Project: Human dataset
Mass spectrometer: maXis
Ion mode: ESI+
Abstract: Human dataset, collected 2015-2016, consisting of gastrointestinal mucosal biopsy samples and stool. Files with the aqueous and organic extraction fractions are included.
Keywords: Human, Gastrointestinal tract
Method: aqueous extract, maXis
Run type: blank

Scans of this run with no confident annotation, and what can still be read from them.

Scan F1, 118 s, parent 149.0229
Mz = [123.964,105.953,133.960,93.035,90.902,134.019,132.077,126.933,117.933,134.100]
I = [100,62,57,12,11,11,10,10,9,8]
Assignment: Likely inorganic or metal-containing ion.

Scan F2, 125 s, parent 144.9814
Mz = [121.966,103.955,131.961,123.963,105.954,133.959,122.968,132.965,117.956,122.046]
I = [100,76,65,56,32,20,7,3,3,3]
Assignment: Likely inorganic or metal-containing ion.

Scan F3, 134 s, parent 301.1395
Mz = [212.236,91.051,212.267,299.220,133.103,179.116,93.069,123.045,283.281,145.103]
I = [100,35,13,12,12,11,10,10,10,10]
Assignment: Best ion formula, uncertain: C16H22NaO4+. This spectrum alone may not be enough to confirm it. Some main peaks are unassigned, so the spectrum may be mixed.

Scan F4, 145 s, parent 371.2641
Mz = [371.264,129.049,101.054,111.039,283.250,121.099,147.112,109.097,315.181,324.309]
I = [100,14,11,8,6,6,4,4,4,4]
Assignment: By mass alone: 147.112 C6H15N2O2+. Formula: undetermined. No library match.

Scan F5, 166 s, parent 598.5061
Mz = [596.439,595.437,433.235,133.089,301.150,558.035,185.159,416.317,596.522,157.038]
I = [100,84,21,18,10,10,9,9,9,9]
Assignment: Formula: undetermined. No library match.

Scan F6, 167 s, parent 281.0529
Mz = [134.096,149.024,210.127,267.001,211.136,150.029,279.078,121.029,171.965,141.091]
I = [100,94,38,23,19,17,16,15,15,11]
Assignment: Formula: undetermined. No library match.

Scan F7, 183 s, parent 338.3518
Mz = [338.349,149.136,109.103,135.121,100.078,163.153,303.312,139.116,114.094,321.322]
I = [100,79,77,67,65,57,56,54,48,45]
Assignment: Formula: undetermined. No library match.

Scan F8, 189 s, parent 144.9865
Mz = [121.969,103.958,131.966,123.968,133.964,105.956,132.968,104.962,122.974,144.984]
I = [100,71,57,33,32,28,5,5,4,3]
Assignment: Likely inorganic or metal-containing ion.

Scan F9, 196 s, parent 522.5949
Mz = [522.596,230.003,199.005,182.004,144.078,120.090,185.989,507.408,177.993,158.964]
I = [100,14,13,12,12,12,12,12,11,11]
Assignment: Best ion formula, uncertain: C36H76N+. Some main peaks are unassigned, so the spectrum may be mixed.

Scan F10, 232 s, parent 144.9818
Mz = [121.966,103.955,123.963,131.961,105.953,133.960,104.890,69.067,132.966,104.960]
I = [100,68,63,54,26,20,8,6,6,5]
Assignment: Likely inorganic or metal-containing ion.

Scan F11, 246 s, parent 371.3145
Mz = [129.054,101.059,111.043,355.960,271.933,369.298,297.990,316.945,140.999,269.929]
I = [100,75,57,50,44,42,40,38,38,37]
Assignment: Best ion formula, uncertain: C22H43O4+. Some main peaks are unassigned, so the spectrum may be mixed.

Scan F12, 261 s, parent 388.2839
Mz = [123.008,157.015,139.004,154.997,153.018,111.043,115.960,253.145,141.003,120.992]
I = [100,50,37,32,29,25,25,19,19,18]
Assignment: Best ion formula, uncertain: C24H38NO3+. Some main peaks are unassigned, so the spectrum may be mixed.

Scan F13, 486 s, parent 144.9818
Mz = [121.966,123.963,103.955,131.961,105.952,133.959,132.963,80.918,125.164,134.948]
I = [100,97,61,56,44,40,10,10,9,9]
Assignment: Likely inorganic or metal-containing ion.

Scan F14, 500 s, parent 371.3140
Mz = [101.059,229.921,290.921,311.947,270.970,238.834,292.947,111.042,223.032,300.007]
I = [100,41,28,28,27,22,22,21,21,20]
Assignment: Best ion formula, uncertain: C22H43O4+. Some main peaks are unassigned, so the spectrum may be mixed.

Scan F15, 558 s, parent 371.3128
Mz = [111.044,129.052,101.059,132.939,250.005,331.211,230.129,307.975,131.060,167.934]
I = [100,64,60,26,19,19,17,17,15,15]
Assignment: Best ion formula, uncertain: C22H43O4+. Some main peaks are unassigned, so the spectrum may be mixed.
